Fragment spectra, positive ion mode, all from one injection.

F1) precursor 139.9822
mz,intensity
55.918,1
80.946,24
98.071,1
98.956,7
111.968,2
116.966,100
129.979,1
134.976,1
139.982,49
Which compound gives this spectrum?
Reads as inorganic or metal-containing ion. (p = 0.80). Elutes at 0.1 min.

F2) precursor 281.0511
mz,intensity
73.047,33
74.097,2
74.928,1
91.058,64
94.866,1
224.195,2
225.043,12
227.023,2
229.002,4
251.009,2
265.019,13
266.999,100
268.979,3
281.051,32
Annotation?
Reads as siloxane background ion. (p = 0.95). Elutes at 0.2 min.

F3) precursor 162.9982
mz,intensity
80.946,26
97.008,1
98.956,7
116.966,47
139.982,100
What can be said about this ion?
Reads as inorganic or metal-containing ion. (p = 0.80). Elutes at 0.2 min.

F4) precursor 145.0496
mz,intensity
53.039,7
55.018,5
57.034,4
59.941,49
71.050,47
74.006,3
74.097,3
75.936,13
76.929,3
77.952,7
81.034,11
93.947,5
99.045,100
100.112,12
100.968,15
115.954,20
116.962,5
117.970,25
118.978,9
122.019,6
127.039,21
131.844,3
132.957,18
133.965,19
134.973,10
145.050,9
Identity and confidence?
Assigned ions: 99.045 C5H7O2+, 71.050 C4H7O+. The ion is C6H9O4+. Much of the strong signal is not assigned to this ion. Elutes at 0.2 min.

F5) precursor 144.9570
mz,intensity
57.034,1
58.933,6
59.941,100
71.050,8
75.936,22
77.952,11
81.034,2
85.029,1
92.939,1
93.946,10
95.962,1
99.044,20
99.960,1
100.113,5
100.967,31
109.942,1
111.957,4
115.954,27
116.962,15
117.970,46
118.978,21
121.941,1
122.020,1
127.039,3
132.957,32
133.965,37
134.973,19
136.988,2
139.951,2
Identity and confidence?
Reads as inorganic or metal-containing ion. (p = 0.80). Elutes at 0.3 min.

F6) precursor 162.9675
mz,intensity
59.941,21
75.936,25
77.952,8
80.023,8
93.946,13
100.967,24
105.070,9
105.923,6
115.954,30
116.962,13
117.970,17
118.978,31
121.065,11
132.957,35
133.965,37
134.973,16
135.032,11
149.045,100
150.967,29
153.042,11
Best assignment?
Reads as inorganic or metal-containing ion. (p = 0.80). Elutes at 0.3 min.

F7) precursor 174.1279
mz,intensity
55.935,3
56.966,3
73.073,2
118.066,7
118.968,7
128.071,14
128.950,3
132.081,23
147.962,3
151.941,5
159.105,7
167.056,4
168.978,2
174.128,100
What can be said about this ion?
Ion C12H16N+, likely [M+H]+ of C12H15N; structure open. Elutes at 0.3 min.

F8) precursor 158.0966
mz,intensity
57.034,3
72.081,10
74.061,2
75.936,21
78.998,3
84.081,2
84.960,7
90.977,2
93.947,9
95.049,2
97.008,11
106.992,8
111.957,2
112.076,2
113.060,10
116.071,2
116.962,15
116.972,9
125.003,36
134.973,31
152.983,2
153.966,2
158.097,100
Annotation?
Best ion formula, uncertain: C11H12N+. May be an in-source fragment. Much of the strong signal is not assigned to this ion. Elutes at 0.3 min.

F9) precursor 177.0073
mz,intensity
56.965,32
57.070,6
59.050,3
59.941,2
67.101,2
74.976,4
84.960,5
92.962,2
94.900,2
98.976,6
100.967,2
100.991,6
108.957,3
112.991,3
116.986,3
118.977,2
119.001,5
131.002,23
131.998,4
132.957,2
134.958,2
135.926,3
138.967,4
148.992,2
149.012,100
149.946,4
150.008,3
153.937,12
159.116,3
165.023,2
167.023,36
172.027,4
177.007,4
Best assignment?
Probably not a sample metabolite as such: calcium adduct ion, CaC4H9O5+. (p = 0.97). Elutes at 0.3 min.

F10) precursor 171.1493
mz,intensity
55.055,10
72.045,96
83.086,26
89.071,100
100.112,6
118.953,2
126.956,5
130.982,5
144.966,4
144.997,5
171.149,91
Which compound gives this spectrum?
Ion C9H19N2O+, likely [M+H]+ of C9H18N2O; structure open. (p = 0.89). Elutes at 0.3 min.
Structure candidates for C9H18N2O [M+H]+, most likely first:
  0.28 3-Cyclohexyl-1,1-dimethylurea, CN(C)C(=O)NC1CCCCC1
  0.72 not listed

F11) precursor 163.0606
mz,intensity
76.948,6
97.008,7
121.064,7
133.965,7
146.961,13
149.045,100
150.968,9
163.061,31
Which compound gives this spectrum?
Reads as siloxane background ion. (p = 0.95). Elutes at 0.3 min.

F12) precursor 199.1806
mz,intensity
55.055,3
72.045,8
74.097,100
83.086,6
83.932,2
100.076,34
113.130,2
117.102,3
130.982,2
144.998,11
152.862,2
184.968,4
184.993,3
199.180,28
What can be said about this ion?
Peaks explained: 100.076 C5H10NO+, 83.086 C6H11+, 74.097 C4H12N+, 72.045 C3H6NO+. Tentatively 3-cyclohexyl-1,1-diethylurea, CCN(CC)C(=O)NC1CCCCC1 or a related isomer (C11H22N2O, [M+H]+). Likely class: Organic carbonic acids and derivatives. (p = 0.50). Elutes at 0.3 min.
Structure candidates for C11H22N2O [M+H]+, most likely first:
  0.27 3-cyclohexyl-1,1-diethylurea, CCN(CC)C(=O)NC1CCCCC1
  0.73 not listed

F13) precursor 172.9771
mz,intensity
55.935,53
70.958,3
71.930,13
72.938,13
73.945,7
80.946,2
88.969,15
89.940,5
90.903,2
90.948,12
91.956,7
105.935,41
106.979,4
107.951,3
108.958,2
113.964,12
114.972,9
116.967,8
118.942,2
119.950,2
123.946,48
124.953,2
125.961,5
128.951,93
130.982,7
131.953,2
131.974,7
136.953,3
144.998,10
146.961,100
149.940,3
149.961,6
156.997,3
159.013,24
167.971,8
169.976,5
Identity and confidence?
Reads as inorganic or metal-containing ion. (p = 0.80). Elutes at 0.4 min.

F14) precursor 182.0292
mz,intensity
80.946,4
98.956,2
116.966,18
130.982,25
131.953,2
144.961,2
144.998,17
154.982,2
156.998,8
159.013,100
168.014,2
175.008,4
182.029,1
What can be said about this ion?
Reads as inorganic or metal-containing ion. A better scan would help confirm this. (p = 0.78). Elutes at 0.4 min.

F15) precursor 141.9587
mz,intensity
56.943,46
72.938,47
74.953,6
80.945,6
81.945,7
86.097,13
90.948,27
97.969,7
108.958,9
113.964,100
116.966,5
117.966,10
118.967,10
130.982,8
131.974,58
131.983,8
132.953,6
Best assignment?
Reads as inorganic or metal-containing ion. (p = 0.80). Elutes at 0.4 min.

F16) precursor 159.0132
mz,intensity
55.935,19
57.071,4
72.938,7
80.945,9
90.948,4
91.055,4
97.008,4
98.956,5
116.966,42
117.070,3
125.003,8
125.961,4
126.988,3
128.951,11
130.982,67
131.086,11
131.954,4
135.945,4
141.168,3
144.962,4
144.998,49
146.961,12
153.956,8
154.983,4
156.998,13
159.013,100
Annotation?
Reads as inorganic or metal-containing ion. (p = 0.80). Elutes at 0.4 min.

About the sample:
MS platform: Q Exactive HF
Method: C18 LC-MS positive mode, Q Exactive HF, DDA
Run type: blank
Title: Botrytis-Bacillus - Interaction
